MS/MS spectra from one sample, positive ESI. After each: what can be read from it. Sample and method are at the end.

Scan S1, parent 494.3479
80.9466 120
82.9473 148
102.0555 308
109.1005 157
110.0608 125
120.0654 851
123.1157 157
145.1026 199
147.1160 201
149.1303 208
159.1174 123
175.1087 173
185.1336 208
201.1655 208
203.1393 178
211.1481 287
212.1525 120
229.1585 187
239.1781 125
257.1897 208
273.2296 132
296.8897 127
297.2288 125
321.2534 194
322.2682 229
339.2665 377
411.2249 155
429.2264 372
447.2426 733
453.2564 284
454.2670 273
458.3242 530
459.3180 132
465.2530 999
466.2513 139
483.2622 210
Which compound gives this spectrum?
The ion is C28H48NO6+. Much of the strong signal is not assigned to this ion. Eluted at 300 s.

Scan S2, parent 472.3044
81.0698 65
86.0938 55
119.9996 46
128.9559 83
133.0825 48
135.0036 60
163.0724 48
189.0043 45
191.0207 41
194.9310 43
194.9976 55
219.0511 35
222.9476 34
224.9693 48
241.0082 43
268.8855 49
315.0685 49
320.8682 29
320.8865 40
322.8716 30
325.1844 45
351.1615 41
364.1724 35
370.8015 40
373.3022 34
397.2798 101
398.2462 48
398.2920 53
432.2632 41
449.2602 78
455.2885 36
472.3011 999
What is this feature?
The ion is C26H43NNaO5+. This scan alone may not settle the call. Eluted at 304 s.

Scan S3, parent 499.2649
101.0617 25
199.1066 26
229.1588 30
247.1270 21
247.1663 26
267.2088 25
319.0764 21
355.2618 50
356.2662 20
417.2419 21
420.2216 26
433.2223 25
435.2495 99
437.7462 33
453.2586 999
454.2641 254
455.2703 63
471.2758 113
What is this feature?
Best ion formula, uncertain: C27H40NaO7+. This scan alone may not settle the call. Eluted at 296 s.
Peak assignments: 453.2586 C26H38NaO5+ loss of CH2O2; 435.2495 C26H36NaO4+ loss of CH2O2 + H2O

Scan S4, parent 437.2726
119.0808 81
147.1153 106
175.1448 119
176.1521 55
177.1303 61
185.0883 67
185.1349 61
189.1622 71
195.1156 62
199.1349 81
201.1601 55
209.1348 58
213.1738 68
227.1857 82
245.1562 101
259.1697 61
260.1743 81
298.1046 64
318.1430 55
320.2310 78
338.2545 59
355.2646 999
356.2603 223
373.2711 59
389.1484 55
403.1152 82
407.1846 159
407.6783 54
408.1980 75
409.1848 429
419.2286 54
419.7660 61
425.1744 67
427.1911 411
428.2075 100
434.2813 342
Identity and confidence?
Best ion formula, uncertain: C25H41O4S+. This scan alone may not settle the call. Much of the strong signal is not assigned to this ion. Eluted at 294 s.

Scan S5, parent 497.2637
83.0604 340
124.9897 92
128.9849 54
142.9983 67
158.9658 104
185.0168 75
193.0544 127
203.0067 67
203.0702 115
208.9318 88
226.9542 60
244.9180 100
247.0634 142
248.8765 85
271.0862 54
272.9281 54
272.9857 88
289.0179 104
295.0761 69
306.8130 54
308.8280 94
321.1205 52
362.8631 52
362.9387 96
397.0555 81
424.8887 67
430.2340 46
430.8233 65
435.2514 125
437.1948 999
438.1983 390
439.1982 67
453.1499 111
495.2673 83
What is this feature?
Fragments with one fitting formula: 142.9983 C5H3O5+, 83.0604 C4H7N2+. No confident formula. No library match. Eluted at 332 s.

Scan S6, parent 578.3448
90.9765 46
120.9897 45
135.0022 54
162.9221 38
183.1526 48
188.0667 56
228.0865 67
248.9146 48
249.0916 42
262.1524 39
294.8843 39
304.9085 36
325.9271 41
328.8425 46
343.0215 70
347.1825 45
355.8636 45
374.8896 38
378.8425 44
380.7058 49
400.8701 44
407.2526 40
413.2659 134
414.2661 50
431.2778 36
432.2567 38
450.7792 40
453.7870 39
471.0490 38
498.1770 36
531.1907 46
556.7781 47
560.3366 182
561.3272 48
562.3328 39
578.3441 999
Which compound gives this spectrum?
Best ion formula, uncertain: C33H49NNaO6+. Eluted at 320 s.

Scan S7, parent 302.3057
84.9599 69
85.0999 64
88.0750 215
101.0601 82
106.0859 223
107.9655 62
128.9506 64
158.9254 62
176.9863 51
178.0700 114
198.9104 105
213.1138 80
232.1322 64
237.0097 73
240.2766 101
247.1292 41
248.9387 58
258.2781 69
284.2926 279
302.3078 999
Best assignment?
Fragments with one fitting formula: 106.0859 C4H12NO2+, 101.0601 C5H9O2+, 88.0750 C4H10NO+. No confident formula. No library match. Eluted at 304 s.

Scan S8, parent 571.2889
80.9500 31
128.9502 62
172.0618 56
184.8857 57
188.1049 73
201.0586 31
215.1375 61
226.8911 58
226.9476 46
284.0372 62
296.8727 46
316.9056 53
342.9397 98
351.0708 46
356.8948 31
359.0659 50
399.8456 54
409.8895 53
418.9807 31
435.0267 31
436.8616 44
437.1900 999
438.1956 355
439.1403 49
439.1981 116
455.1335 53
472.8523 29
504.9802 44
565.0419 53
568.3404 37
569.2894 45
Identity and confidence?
Best ion formula, uncertain: C32H43O9+. This scan alone may not settle the call. Much of the strong signal is not assigned to this ion. Eluted at 332 s.

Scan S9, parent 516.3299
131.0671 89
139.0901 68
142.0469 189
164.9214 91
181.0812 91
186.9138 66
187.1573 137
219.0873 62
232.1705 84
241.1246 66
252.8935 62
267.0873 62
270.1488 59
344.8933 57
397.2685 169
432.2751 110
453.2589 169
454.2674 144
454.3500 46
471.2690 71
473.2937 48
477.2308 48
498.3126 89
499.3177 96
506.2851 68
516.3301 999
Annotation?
Best ion formula, uncertain: C28H47NNaO6+. Eluted at 300 s.

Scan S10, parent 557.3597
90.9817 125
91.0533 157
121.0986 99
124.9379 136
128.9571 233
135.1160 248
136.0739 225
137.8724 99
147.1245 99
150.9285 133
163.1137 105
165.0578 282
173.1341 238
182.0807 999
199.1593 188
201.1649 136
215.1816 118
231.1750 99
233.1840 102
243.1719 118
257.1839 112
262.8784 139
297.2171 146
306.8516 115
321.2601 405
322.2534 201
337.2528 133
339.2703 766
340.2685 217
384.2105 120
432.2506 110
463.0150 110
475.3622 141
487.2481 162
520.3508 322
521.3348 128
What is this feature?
The ion is C32H49N2O6+. Eluted at 325 s.

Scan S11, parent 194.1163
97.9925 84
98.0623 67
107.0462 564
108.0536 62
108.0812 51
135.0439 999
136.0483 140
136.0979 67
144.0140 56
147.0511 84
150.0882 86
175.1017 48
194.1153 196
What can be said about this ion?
Best ion formula, uncertain: C11H16NO2+. This scan alone may not settle the call. Eluted at 300 s.
Chance of each structure: (4-carboxyphenyl)methyl-trimethylazanium, C[N+](C)(C)Cc1ccc(C(=O)O)cc1 as [M]+, p=11%; 2-phenyl-2-(trimethylazaniumyl)acetate, C[N+](C)(C)C(C(=O)[O-])c1ccccc1 as [M+H]+, p=3%; C[N+](C)(C)CC(=O)c1ccc(O)cc1 as [M]+ (in silico), p=3%; something else, p=83%
Peak assignments: 194.1153 precursor; 135.0439 C8H7O2+ loss of C3H9N; 108.0812 C7H10N+ loss of C4H6O2

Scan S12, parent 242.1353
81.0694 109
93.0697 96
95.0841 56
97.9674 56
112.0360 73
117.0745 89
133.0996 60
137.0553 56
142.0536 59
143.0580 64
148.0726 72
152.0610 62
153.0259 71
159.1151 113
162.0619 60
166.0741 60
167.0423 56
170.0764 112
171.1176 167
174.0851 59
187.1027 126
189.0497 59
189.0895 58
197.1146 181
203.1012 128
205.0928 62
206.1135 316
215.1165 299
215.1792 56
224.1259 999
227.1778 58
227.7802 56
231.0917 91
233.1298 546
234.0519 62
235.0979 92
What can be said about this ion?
Mass differences fit 2 H2O to 206.1135, CH3NO to 197.1146. No confident formula. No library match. Eluted at 295 s.

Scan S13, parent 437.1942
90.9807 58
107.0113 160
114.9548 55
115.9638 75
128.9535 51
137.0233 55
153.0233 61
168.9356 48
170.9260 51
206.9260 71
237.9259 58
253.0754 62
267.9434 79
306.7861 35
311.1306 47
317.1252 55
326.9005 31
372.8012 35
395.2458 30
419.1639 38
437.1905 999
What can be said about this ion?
Best ion formula, uncertain: C24H30NaO6+. This scan alone may not settle the call. Eluted at 329 s.

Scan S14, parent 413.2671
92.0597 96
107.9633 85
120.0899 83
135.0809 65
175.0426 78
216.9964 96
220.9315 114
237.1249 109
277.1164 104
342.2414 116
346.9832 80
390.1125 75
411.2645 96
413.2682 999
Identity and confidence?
Best ion formula, uncertain: C24H38NaO4+. This scan alone may not settle the call. Eluted at 328 s.

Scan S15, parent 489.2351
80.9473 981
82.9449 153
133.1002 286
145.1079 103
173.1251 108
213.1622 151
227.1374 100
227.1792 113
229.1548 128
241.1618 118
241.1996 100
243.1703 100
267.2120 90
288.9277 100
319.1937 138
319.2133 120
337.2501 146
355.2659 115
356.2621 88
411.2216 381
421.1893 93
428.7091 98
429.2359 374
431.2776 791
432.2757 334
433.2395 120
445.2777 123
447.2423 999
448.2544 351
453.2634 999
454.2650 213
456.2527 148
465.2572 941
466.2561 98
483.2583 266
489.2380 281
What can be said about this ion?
Fragments with one fitting formula: 145.1079 C5H13N4O+, 133.1002 C10H13+. No confident formula. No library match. Eluted at 296 s.

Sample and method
Organism or sample type: Bifidobacterium angulatum
Acquired on: maXis
Study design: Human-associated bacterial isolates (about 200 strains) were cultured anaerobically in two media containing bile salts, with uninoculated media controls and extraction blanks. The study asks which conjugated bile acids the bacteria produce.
Sample: strain: Bifidobacterium angulatum F16_22; extract: methanol; time: 72 h anaerobic incubation; medium: reinforced clostridial medium with bile salts; material: bacterial culture; method: polar C18 reverse phase, positive ESI, maXis Q-ToF
Data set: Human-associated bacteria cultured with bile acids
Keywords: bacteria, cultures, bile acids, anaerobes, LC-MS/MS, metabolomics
